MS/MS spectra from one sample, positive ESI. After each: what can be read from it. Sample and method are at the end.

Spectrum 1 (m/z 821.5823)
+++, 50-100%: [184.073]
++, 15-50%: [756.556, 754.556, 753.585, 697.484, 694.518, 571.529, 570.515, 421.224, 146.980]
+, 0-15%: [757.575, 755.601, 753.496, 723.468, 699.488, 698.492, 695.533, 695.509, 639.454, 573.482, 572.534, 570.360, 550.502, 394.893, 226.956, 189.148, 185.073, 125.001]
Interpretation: Tentatively the lipid PC 38:7 (C46H78NO8P, [M+NH4]+). A better scan would help confirm this. Retention time: 8.2 min.
Peak formulas, by exact mass: m/z 125.001 C2H6O4P+; m/z 184.073 C5H15NO4P+; m/z 189.148 C10H21O3+; m/z 550.502 C38H64NO+; m/z 695.509 C39H72N2O6P+; m/z 697.484 C39H70O8P+; m/z 723.468 C39H68N2O8P+ (loss of C7H14); m/z 756.556 C42H79NO8P+ (loss of C4H3N)

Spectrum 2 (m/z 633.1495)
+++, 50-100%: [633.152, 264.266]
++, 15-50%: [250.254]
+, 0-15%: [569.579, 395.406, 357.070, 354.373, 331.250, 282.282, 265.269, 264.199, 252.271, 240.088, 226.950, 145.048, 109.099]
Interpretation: Likely siloxane background ion. A better scan would help confirm this. Retention time: 8.2 min.

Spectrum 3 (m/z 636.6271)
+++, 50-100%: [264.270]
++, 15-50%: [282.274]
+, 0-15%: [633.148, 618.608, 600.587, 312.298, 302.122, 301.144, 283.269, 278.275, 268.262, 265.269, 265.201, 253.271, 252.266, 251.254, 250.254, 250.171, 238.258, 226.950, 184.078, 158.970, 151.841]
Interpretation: Tentatively the lipid Cer 41:1;O2 (C41H81NO3, [M+H]+). A better scan would help confirm this. Retention time: 8.4 min.
Peak formulas, by exact mass: m/z 250.254 C17H32N+; m/z 264.270 C18H34N+

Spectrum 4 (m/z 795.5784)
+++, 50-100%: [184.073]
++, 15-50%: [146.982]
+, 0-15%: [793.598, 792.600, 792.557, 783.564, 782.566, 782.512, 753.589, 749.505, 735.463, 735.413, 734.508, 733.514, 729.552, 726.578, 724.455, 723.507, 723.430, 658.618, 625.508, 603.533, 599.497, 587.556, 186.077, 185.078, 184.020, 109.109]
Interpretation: Ion formula probably C45H81NO8P+. Retention time: 8.4 min.

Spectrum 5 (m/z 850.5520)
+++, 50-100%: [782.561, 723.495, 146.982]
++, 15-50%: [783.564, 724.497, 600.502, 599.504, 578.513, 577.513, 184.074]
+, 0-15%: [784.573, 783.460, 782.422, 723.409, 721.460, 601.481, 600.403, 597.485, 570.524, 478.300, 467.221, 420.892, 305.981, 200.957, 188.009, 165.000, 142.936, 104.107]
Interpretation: Ion formula probably C45H82NNaO10P+. Another ion of the same compound would help confirm this. Retention time: 8.4 min.
Peak formulas, by exact mass: m/z 104.107 C5H14NO+; m/z 146.982 C2H5NaO4P+; m/z 165.000 C2H6NaO7+; m/z 188.009 C4H8NNaO4P+

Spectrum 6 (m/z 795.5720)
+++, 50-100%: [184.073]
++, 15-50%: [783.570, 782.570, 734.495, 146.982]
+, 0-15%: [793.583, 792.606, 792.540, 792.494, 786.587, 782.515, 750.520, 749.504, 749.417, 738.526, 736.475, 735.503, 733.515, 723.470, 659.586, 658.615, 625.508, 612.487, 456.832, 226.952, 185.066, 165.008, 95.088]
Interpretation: Ion formula probably C45H81NO8P+. Retention time: 8.5 min.

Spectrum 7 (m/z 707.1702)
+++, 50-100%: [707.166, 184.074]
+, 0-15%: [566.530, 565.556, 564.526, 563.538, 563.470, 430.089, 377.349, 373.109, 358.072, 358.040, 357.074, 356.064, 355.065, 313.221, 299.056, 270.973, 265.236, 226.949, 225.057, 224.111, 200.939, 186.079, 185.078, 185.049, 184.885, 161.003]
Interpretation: Likely siloxane background ion. A better scan would help confirm this. Retention time: 8.6 min.

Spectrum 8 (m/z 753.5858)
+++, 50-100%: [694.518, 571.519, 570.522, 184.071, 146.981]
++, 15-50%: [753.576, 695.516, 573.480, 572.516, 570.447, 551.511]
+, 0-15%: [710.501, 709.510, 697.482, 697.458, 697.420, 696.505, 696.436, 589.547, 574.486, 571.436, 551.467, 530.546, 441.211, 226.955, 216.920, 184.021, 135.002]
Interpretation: Ion formula probably C41H83N2NaO6P+. Retention time: 8.6 min.
Peak formulas, by exact mass: m/z 694.518 C38H74NNaO6P+ (loss of C3H9N)

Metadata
Source given for the study: animalia
MS platform: maXis
Preparation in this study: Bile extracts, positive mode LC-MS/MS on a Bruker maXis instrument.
Method: positive mode LC-MS/MS, maXis
Material: bile
Data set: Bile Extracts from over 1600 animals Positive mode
Tags: Bile Acids, Animals, Bile Salts
